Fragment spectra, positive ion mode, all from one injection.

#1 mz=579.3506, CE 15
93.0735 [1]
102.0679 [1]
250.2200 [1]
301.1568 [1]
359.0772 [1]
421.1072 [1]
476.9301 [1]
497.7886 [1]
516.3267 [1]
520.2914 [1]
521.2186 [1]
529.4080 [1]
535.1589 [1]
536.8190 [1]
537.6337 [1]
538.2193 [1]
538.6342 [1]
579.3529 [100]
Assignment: Reads as multiply charged ion. Another ion of the same compound would help confirm this. tR 7.5 min.

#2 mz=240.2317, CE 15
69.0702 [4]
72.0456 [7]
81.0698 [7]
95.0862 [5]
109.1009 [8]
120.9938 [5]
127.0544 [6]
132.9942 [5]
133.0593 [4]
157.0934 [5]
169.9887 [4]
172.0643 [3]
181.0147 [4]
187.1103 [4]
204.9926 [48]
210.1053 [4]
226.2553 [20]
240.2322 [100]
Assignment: The ion is C15H30NO+. Possibly formed in the source. tR 7.5 min.

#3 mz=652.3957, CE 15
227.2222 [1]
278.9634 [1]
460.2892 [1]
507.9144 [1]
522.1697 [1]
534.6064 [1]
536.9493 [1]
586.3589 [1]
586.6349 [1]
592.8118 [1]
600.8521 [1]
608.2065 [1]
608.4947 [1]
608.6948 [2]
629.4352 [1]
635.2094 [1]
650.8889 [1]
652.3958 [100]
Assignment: Reads as multiply charged ion. Another ion of the same compound would help confirm this. The spectrum may be mixed. tR 7.7 min.

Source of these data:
Instrument: Waters SYNAPT G2-S
